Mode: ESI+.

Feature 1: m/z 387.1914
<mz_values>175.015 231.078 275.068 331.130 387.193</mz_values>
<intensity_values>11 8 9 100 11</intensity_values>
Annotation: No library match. Candidate ion formulas, none certain: C19H32O6P+ (100% of fragment height); C24H28NaO3+ (100% of fragment height). If right, neutral C19H31O6P, [M+H]+. Under C19H32O6P+: fragments: 331.130 C15H24O6P+, 275.068 C11H16O6P+, 231.078 C10H16O4P+, 175.015 C6H8O4P+. Losses from the precursor: C4H8 to 331.130. RT = 4.3 min

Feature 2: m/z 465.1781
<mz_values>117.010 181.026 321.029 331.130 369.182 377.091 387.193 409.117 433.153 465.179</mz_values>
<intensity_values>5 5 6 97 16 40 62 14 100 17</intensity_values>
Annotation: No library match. Candidate ion formulas, none certain: C20H35O8P2+ (100% of fragment height). If right, neutral C20H34O8P2, [M+H]+. Under C20H35O8P2+: fragments: 433.153 C19H31O7P2+, 409.117 C16H27O8P2+, 377.091 C15H23O7P2+, 369.182 C19H30O5P+, 321.029 C11H15O7P2+, 181.026 C5H10O5P+. Losses from the precursor: CH4O to 433.153, C4H8 to 409.117. RT = 4.3 min

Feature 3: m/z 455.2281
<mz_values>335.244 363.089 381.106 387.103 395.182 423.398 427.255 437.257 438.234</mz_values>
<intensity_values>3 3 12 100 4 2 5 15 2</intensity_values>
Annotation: Best ion formula, uncertain: C25H27N8O+. A better scan would help confirm this. Some main peaks are unassigned, so the spectrum may be mixed. RT = 4.6 min

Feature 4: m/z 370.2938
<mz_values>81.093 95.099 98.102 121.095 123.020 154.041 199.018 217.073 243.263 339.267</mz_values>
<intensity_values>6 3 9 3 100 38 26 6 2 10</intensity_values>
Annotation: Best ion formula, uncertain: C21H40NO4+. A better scan would help confirm this. RT = 4.1 min

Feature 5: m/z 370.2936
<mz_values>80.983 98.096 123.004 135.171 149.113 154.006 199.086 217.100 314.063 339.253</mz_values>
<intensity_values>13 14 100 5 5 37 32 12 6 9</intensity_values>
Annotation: Best ion formula, uncertain: C21H40NO4+. A better scan would help confirm this. RT = 4.6 min

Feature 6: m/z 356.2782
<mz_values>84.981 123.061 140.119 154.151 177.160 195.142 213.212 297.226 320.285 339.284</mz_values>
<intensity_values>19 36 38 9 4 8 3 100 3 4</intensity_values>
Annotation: Best ion formula, uncertain: C20H38NO4+. A better scan would help confirm this. Some main peaks are unassigned, so the spectrum may be mixed. RT = 4.3 min

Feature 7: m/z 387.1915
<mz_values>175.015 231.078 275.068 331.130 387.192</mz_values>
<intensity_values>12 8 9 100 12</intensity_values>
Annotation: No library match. Candidate ion formulas, none certain: C19H32O6P+ (100% of fragment height); C24H28NaO3+ (100% of fragment height). If right, neutral C19H31O6P, [M+H]+. Under C19H32O6P+: peaks explained: 331.130 C15H24O6P+, 275.068 C11H16O6P+, 231.078 C10H16O4P+, 175.015 C6H8O4P+. Losses from the precursor: C4H8 to 331.130. RT = 4.0 min

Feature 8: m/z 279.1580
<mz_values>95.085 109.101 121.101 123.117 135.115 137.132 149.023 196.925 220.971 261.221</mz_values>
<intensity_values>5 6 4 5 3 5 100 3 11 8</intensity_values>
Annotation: Likely formula C16H22O4 ([M+H]+, ion C16H23O4+). (p = 0.93). RT = 4.1 min.
Candidates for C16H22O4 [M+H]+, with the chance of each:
- Dibutyl phthalate, CCCCOC(=O)c1ccccc1C(=O)OCCCC (0.30)
- Diisobutyl phthalate, CC(C)COC(=O)c1ccccc1C(=O)OCC(C)C (0.11)
- MEHP, CCCCC(CC)COC(=O)c1ccccc1C(=O)O (0.08)
- Octyl hydrogen phthalate, CCCCCCCCOC(=O)c1ccccc1C(=O)O (0.05)
- not listed (0.46)
Fragment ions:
- 149.023 C8H5O3+ (C8H18O lost)
- 137.132 C10H17+ (C6H6O4 lost)
- 123.117 C9H15+ (C7H8O4 lost)
- 109.101 C8H13+ (C8H10O4 lost)
- 95.085 C7H11+ (C9H12O4 lost)

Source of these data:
Instrument: LTQ Velos ETD
Run type: pooled QC
Method: LC-MS/MS lipidomics, positive mode
Project: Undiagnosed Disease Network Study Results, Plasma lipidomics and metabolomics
